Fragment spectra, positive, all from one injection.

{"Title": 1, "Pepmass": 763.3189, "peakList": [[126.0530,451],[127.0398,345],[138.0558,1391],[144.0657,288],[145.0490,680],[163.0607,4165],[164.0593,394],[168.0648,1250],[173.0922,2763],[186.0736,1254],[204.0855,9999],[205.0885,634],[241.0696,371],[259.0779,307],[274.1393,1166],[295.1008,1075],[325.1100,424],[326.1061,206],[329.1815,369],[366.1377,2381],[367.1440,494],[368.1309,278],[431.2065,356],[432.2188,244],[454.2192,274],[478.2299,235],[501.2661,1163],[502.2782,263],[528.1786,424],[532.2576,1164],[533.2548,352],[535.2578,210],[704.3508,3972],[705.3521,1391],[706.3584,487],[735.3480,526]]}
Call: Fragments with one fitting formula: 173.0922 C7H13N2O3+, 138.0558 C7H8NO2+. No confident formula. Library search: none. tR 153 s.

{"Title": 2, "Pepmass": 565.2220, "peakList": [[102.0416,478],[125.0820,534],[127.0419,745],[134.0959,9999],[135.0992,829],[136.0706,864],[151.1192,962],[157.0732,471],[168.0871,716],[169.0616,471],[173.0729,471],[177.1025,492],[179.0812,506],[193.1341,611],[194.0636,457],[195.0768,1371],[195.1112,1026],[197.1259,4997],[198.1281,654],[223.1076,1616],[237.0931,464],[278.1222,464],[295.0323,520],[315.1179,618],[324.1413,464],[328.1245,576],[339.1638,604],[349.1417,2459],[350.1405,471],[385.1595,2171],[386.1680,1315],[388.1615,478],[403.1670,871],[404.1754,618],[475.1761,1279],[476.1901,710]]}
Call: Mass differences fit C6H12O6 to 385.1595. Fragments with one fitting formula: 134.0959 C9H12N+, 125.0820 C5H9N4+. No confident formula. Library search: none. tR 161 s.

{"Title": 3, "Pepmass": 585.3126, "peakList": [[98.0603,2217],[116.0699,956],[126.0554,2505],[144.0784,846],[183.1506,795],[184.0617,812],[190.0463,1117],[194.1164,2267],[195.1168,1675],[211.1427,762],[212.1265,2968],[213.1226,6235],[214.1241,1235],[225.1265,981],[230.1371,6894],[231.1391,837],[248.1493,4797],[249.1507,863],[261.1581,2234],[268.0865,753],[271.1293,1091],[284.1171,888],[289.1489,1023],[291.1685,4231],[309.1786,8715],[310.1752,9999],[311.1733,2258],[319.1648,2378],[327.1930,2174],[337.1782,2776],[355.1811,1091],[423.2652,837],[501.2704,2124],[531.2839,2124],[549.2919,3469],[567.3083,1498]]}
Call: C27H45N4O10+; most likely C27H44N4O10 as [M+H]+. No structure assigned. Confidence 0.85. tR 172 s.
Possible structures for C27H44N4O10 [M+H]+ (probability): CC(C)CC(NCC(=O)C(O)C(O)C(O)CO)C(=O)N1CCCC1C(=O)N1CCCC1C(=O)N1CCCC1C(=O)O (in silico): 0.11 | CCC(C)C(NCC(=O)C(O)C(O)C(O)CO)C(=O)N1CCCC1C(=O)N1CCCC1C(=O)N1CCCC1C(=O)O (in silico): 0.03 | other: 0.86
Assigned peaks: 98.0603 C5H8NO+ | 116.0699 C5H10NO2+ | 126.0554 C6H8NO2+ | 190.0463 C5H8N3O5+ | 194.1164 C9H14N4O+• | 195.1168 C15H15+ | 212.1265 C9H16N4O2+• | 213.1226 C10H17N2O3+ | 248.1493 C11H22NO5+ | 268.0865 C18H10N3+ | 271.1293 C12H19N2O5+ | 284.1171 C19H14N3+ | 310.1752 C15H24N3O4+ | 311.1733 C16H25NO5+• | 319.1648 C17H23N2O4+ | 327.1930 C16H27N2O5+ | 355.1811 C12H27N4O8+ | 423.2652 C26H35N2O3+ | 531.2839 C27H39N4O7+ | 549.2919 C27H41N4O8+

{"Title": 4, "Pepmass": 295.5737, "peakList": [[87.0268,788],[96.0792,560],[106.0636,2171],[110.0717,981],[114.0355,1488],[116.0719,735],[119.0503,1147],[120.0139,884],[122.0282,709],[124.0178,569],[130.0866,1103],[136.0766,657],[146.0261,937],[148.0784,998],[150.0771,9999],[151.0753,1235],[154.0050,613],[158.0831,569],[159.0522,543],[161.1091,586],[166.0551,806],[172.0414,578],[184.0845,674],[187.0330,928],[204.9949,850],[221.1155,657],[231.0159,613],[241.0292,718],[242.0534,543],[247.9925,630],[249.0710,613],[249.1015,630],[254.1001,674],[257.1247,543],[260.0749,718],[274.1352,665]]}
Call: No confident formula. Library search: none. tR 174 s.

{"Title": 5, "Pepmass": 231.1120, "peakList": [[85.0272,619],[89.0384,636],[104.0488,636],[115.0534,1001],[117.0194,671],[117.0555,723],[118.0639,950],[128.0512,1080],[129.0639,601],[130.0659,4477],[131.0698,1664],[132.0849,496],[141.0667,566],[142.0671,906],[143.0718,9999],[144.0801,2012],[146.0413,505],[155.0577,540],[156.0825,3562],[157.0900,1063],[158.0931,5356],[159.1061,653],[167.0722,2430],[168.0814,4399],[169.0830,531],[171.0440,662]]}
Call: Ion formula C13H15N2O2+; adduct and structure open. This scan alone may not settle the call. tR 179 s.

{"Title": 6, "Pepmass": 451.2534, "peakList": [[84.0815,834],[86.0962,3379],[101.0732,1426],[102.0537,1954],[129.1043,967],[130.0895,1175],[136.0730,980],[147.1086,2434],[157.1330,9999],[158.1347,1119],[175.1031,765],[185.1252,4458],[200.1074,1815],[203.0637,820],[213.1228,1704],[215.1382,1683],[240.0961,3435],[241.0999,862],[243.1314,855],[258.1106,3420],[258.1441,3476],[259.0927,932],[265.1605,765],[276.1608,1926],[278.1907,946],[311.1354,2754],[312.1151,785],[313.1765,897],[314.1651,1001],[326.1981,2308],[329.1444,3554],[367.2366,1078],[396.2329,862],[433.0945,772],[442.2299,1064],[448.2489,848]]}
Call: Fragments with one fitting formula: 86.0962 C5H12N+, 84.0815 C5H10N+. No confident formula. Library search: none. tR 192 s.

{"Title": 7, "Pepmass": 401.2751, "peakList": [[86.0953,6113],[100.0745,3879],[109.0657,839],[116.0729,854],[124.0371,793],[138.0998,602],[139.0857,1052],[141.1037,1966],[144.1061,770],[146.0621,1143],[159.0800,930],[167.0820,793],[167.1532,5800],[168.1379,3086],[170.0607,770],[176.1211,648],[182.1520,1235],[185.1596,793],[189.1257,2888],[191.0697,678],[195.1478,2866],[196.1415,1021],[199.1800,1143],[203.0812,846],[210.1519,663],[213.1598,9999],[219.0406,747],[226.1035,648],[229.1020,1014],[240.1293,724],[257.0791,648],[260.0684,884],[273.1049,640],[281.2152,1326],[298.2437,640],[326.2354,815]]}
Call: Best ion formula, uncertain: C19H37N4O5+. Confidence 0.52. tR 193 s.
Assigned peaks: 109.0657 C7H9O+ | 139.0857 C7H11N2O+ | 159.0800 C11H11O+ | 167.0820 C8H11N2O2+ | 168.1379 C10H18NO+ | 170.0607 C11H8NO+ | 189.1257 C11H15N3+• | 191.0697 C11H11O3+ | 199.1800 C11H23N2O+ | 203.0812 C11H11N2O2+ | 213.1598 C11H21N2O2+

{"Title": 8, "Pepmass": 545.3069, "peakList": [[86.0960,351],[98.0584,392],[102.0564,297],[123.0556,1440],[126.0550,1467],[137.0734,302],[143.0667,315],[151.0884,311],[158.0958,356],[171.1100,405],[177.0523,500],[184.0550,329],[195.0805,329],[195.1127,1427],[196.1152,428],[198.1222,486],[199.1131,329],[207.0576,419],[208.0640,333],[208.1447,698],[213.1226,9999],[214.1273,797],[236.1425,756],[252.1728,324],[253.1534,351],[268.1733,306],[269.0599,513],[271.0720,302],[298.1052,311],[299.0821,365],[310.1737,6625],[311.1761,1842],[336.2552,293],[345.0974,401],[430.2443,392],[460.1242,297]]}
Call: C27H41N6O6+; most likely C27H40N6O6 as [M+H]+. No structure assigned. Confidence 0.75. tR 195 s.
Assigned peaks: 123.0556 C6H7N2O+ | 126.0550 C6H8NO2+ | 177.0523 C6H5N6O+ | 195.1127 C10H15N2O2+ | 208.1447 C11H18N3O+ | 213.1226 C10H17N2O3+ | 236.1425 C17H18N+ | 310.1737 C10H24N5O6+

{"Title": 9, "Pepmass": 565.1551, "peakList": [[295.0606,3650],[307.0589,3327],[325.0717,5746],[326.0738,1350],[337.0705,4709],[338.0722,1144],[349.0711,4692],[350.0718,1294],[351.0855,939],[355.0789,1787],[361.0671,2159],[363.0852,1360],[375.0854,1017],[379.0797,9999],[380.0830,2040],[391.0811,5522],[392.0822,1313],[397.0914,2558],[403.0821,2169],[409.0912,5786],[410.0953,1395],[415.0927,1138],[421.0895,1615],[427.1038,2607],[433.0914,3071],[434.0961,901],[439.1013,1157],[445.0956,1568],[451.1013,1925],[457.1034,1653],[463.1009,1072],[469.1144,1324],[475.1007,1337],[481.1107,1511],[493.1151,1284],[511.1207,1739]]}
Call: Ion formula C26H29O14+; adduct and structure open. tR 200 s.

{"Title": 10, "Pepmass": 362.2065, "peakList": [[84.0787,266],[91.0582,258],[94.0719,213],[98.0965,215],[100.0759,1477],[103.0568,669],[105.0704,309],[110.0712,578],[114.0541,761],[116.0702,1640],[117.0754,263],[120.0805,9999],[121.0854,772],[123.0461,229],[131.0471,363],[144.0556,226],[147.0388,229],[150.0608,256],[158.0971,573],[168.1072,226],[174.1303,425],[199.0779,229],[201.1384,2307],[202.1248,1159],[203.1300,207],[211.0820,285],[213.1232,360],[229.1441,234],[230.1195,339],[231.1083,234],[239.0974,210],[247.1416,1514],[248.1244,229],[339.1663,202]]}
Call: Tentatively Val-Phe-Pro, CC(C)C(N)C(=O)NC(Cc1ccccc1)C(=O)N1CCCC1C(=O)O or a related isomer (C19H27N3O4, [M+H]+). Confidence 0.52. tR 204 s.
Possible structures for C19H27N3O4 [M+H]+ (probability): Val-Phe-Pro, CC(C)C(N)C(=O)NC(Cc1ccccc1)C(=O)N1CCCC1C(=O)O: 0.07 | Phe-Val-Pro, CC(C)C(NC(=O)C(N)Cc1ccccc1)C(=O)N1CCCC1C(=O)O: 0.05 | other: 0.88
Assigned peaks: 100.0759 C5H10NO+ | 110.0712 C5H8N3+ | 114.0541 C5H8NO2+ | 116.0702 C5H10NO2+ | 120.0805 C8H10N+ | 158.0971 C11H12N+ | 201.1384 C13H17N2+

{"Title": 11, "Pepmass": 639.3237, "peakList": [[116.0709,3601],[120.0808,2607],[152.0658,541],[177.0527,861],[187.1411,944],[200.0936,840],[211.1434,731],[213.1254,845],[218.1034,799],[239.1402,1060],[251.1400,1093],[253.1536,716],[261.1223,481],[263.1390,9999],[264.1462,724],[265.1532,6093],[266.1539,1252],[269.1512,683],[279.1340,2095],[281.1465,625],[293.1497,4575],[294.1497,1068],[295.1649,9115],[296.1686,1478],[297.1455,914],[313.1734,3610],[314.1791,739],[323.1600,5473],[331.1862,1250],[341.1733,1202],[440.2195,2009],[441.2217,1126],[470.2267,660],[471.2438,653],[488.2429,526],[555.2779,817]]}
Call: C30H47N4O11+; most likely C30H46N4O11 as [M+H]+. No structure assigned. Confidence 0.71. tR 210 s.
Possible structures for C30H46N4O11 [M+H]+ (probability): CC(C)CC(NC(=O)C(NCC(=O)C(O)C(O)C(O)CO)C(C)O)C(=O)NC(Cc1ccccc1)C(=O)N1CCCC1C(=O)O (in silico): 0.11 | CCC(C)C(NC(=O)C(NCC(=O)C(O)C(O)C(O)CO)C(C)O)C(=O)NC(Cc1ccccc1)C(=O)N1CCCC1C(=O)O (in silico): 0.06 | other: 0.83
Assigned peaks: 116.0709 C5H10NO2+ | 120.0808 C8H10N+ | 152.0658 C3H10N3O4+ | 211.1434 C11H19N2O2+ | 218.1034 C9H16NO5+ | 239.1402 C12H19N2O3+ | 251.1400 C13H19N2O3+ | 253.1536 C13H21N2O3+ | 261.1223 C14H17N2O3+ | 263.1390 C14H19N2O3+ | 279.1340 C14H19N2O4+ | 281.1465 C9H21N4O6+ | 293.1497 C15H21N2O4+ | 294.1497 C19H20NO2+ | 295.1649 C15H23N2O4+ | 297.1455 C14H21N2O5+ | 323.1600 C16H23N2O5+ | 331.1862 C15H27N2O6+ | 440.2195 C26H32O6+• | 471.2438 C21H35N4O8+ | 555.2779 C28H43O11+

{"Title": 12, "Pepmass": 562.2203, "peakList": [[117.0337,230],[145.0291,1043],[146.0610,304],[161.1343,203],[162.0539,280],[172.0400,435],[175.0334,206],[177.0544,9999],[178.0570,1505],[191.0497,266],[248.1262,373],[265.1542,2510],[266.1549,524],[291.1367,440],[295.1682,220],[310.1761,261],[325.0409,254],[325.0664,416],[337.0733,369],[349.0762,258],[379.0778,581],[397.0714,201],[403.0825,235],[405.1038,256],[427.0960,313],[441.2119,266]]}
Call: C27H36N3O8S+; most likely C27H35N3O8S as [M+H]+. No structure assigned. Likely class: Cinnamic acids and derivatives. Confidence 0.81. tR 212 s.
Possible structures for C27H35N3O8S [M+H]+ (probability): COc1cc(C=CC(=O)NCCCCNC(=O)CC(SCC(N)C(=O)O)c2ccc(O)c(OC)c2)ccc1O (in silico): 0.17 | other: 0.83
Assigned peaks: 145.0291 C9H5O2+ | 172.0400 C10H6NO2+ | 177.0544 C10H9O3+ | 265.1542 C14H21N2O3+ | 325.0664 C13H13N2O8+

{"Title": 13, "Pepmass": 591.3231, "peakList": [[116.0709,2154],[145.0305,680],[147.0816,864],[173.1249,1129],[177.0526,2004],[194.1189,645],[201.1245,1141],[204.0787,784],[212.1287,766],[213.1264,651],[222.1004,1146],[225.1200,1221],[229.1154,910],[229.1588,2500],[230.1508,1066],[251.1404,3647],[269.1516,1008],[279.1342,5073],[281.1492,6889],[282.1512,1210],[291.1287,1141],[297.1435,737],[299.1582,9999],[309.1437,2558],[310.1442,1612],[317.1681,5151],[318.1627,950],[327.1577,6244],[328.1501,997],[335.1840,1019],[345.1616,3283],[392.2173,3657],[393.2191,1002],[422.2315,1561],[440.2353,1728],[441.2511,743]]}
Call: C26H47N4O11+; most likely C26H46N4O11 as [M+H]+. No structure assigned. Confidence 0.72. tR 214 s.
Assigned peaks: 116.0709 C5H10NO2+ | 177.0526 C8H7N3O2+• | 201.1245 C9H17N2O3+ | 212.1287 C11H18NO3+ | 222.1004 C11H14N2O3+• | 225.1200 C6H17N4O5+ | 229.1154 C5H17N4O6+ | 229.1588 C16H21O+ | 230.1508 C10H20N3O3+ | 251.1404 C13H19N2O3+ | 269.1516 C16H19N3O+• | 279.1342 C14H19N2O4+ | 281.1492 C14H21N2O4+ | 291.1287 C10H19N4O6+ | 297.1435 C14H21N2O5+ | 309.1437 C15H21N2O5+ | 310.1442 C19H20NO3+ | 317.1681 C9H25N4O8+ | 328.1501 C14H22N3O6+ | 345.1616 C10H25N4O9+ | 422.2315 C23H34O7+• | 441.2511 C24H33N4O4+

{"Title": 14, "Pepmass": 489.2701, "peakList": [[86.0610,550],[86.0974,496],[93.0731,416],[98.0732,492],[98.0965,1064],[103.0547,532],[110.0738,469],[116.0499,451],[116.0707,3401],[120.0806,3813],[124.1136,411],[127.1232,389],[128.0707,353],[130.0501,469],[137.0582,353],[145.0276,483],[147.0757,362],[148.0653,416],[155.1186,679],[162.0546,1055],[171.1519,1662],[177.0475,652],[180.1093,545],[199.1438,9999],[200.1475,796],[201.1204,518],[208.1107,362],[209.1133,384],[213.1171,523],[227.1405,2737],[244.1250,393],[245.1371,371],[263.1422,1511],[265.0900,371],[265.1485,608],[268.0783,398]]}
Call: Best ion formula, uncertain: C25H37N4O6+. Confidence 0.54. tR 215 s.
Assigned peaks: 86.0610 C4H8NO+ | 86.0974 C5H12N+ | 98.0965 C6H12N+ | 103.0547 C8H7+ | 116.0499 C8H6N+ | 116.0707 C5H10NO2+ | 120.0806 C8H10N+ | 130.0501 C5H8NO3+ | 145.0276 C9H5O2+ | 155.1186 C8H15N2O+ | 162.0546 C9H8NO2+ | 199.1438 C10H19N2O2+ | 263.1422 C19H19O+

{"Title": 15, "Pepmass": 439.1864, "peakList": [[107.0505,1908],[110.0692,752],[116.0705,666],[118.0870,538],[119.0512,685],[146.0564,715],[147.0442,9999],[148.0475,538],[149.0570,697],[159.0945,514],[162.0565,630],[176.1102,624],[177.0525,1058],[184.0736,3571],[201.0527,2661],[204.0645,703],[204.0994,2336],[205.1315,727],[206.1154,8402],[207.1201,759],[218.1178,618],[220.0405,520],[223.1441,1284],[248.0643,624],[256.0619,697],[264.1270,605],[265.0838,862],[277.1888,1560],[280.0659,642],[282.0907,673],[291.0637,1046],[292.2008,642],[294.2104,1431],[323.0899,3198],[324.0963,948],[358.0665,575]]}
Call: Fragments with one fitting formula: 118.0870 C5H12NO2+, 116.0705 C5H10NO2+. No confident formula. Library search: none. tR 216 s.

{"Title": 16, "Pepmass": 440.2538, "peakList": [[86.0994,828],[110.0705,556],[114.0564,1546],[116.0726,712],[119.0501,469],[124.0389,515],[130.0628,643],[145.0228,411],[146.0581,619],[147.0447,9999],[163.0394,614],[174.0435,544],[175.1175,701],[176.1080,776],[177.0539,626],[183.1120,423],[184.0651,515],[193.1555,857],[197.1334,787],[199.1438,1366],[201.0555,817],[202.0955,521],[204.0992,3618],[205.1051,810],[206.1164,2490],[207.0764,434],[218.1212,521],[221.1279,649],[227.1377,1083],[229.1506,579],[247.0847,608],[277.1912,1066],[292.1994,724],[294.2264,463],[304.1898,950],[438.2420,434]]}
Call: Best ion formula, uncertain: C25H34N3O4+. Confidence 0.61. tR 219 s.
Possible structures for C25H33N3O4 [M+H]+ (probability): O=C(C=Cc1ccc(O)cc1)NCCCCNCCCNC(=O)CCc1ccc(O)cc1 (in silico): 0.09 | O=C(C=Cc1ccc(O)cc1)NCCCNCCCCNC(=O)CCc1ccc(O)cc1 (in silico): 0.04 | other: 0.87
Assigned peaks: 110.0705 C5H8N3+ | 119.0501 C8H7O+ | 124.0389 C6H6NO2+ | 147.0447 C9H7O2+ | 163.0394 C9H7O3+ | 176.1080 C11H14NO+ | 177.0539 C10H9O3+ | 183.1120 C9H15N2O2+ | 193.1555 C8H21N2O3+ | 197.1334 C15H17+ | 199.1438 C10H19N2O2+ | 201.0555 C12H9O3+ | 207.0764 C10H11N2O3+ | 221.1279 C12H17N2O2+ | 277.1912 C16H25N2O2+ | 304.1898 C18H26NO3+

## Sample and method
Organism or sample type: Mus musculus
MS platform: maXis
Preparation in this study: Fecal extracts analysed by LC-MS/MS on a maXis qTOF instrument; solvent blanks were run between samples.
Method: maXis qTOF, LC-MS/MS
Time: 24 hours
Material: feces
Treatment: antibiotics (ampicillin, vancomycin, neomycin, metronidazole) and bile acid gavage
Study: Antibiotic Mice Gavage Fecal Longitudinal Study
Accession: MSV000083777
